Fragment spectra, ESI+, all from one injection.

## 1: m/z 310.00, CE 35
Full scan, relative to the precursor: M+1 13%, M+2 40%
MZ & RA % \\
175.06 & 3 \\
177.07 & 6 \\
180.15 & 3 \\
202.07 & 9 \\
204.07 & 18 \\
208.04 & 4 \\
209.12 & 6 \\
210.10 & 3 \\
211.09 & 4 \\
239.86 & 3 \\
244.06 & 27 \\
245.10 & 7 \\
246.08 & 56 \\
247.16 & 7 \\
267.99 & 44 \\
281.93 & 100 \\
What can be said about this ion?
Reads as inorganic or metal-containing ion. This scan alone may not settle the call. Observed at 5.4 min.

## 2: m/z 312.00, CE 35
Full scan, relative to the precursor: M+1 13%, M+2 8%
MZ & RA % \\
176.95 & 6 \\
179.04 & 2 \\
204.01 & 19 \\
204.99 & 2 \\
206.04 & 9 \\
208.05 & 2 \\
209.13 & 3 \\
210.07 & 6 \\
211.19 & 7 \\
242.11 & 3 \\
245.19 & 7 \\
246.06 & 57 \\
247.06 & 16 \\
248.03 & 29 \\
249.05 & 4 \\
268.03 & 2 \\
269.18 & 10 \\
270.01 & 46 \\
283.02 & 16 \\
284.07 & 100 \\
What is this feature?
Reads as inorganic or metal-containing ion. This scan alone may not settle the call. Observed at 5.4 min.

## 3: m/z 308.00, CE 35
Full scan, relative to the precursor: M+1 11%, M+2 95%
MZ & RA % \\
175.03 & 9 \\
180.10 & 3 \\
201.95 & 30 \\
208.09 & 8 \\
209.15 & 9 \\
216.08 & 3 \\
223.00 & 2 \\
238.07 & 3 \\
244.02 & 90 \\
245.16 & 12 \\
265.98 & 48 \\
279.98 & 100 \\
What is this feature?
Reads as inorganic or metal-containing ion. This scan alone may not settle the call. Observed at 5.4 min.

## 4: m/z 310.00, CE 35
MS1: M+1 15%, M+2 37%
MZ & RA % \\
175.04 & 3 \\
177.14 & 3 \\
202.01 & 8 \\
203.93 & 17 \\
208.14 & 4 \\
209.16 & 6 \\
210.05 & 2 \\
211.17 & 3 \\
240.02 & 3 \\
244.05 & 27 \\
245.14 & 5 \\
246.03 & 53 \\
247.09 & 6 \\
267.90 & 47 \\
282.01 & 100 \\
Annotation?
Reads as inorganic or metal-containing ion. This scan alone may not settle the call. Observed at 5.4 min.

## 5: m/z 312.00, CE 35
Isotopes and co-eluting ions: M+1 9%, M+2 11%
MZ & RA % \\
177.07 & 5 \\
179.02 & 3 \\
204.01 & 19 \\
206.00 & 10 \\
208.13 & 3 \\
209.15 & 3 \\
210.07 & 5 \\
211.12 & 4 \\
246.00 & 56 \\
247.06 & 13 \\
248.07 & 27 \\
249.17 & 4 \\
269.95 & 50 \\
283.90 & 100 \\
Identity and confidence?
Reads as inorganic or metal-containing ion. This scan alone may not settle the call. Observed at 5.5 min.

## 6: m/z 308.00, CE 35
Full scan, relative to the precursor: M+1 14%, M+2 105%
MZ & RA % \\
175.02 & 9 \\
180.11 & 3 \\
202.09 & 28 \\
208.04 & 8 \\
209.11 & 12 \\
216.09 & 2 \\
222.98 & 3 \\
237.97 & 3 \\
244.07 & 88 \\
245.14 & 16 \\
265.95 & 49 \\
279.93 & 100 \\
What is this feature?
Reads as inorganic or metal-containing ion. This scan alone may not settle the call. Observed at 5.5 min.

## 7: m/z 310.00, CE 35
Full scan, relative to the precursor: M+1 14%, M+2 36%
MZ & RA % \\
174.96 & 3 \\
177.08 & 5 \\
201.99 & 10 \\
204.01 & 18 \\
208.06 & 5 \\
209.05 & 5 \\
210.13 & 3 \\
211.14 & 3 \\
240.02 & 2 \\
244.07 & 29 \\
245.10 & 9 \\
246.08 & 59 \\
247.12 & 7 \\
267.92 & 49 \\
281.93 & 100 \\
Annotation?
Reads as inorganic or metal-containing ion. This scan alone may not settle the call. Observed at 5.5 min.

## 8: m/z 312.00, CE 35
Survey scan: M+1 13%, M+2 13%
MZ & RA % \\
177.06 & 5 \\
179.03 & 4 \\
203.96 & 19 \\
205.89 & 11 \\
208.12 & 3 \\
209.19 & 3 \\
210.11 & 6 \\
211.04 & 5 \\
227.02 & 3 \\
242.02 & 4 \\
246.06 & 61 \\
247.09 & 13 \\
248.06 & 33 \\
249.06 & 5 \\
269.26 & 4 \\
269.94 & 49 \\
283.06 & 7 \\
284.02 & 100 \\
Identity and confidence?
Reads as inorganic or metal-containing ion. This scan alone may not settle the call. Observed at 5.5 min.

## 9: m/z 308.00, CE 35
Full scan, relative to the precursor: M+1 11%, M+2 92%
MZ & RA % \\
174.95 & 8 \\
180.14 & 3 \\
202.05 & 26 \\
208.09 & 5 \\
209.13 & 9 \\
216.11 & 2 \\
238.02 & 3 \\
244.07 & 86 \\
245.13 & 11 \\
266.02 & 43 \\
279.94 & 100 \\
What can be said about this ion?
Reads as inorganic or metal-containing ion. This scan alone may not settle the call. Observed at 5.5 min.

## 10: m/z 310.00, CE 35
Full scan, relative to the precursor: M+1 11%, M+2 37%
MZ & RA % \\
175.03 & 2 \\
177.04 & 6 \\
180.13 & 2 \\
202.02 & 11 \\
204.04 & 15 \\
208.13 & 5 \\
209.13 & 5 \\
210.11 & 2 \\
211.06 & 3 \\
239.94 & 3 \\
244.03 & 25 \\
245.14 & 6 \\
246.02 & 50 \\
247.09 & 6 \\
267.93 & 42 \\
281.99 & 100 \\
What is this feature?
Reads as inorganic or metal-containing ion. Observed at 5.5 min.

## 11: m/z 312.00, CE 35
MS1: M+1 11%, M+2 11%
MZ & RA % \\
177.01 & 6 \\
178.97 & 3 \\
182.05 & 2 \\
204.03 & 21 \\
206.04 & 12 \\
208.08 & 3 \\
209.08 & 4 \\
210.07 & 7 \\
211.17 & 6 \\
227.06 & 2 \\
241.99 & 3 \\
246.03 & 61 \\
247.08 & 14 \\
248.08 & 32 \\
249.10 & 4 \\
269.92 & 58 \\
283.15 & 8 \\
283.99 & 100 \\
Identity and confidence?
Reads as inorganic or metal-containing ion. Observed at 5.5 min.

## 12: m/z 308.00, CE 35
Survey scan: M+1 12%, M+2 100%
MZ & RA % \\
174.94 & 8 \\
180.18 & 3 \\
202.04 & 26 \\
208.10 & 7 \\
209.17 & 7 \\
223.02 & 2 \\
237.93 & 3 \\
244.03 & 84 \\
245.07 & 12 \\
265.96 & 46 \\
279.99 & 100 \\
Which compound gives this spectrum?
Reads as inorganic or metal-containing ion. This scan alone may not settle the call. Observed at 5.5 min.

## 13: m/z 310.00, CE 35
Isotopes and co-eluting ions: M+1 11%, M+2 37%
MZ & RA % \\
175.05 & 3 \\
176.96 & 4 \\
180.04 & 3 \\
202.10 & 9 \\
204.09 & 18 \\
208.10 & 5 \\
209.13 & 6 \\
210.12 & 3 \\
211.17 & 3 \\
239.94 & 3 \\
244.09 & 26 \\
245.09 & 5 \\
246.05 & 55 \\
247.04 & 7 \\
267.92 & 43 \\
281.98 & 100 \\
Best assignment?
Reads as inorganic or metal-containing ion. This scan alone may not settle the call. Observed at 5.5 min.

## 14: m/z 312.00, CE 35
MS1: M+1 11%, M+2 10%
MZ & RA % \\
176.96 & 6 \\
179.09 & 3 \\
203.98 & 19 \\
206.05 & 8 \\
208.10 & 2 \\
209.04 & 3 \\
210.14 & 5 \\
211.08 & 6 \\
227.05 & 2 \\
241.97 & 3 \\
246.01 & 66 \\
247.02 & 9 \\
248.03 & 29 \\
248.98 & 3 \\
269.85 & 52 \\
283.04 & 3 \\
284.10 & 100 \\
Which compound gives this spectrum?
Reads as inorganic or metal-containing ion. This scan alone may not settle the call. Observed at 5.5 min.

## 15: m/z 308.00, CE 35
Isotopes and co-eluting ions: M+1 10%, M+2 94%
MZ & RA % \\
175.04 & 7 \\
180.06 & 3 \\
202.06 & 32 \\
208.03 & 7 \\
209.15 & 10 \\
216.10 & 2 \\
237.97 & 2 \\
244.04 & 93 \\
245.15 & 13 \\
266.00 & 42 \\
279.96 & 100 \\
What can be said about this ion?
Reads as inorganic or metal-containing ion. This scan alone may not settle the call. Observed at 5.5 min.

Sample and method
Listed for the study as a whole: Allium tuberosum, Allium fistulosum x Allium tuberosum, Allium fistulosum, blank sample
Acquired on: LTQ-FT (Thermo Fisher Scientific)
Sample: organism: Allium tuberosum; cultivar: Kinumidori; tissue: leaf
Project: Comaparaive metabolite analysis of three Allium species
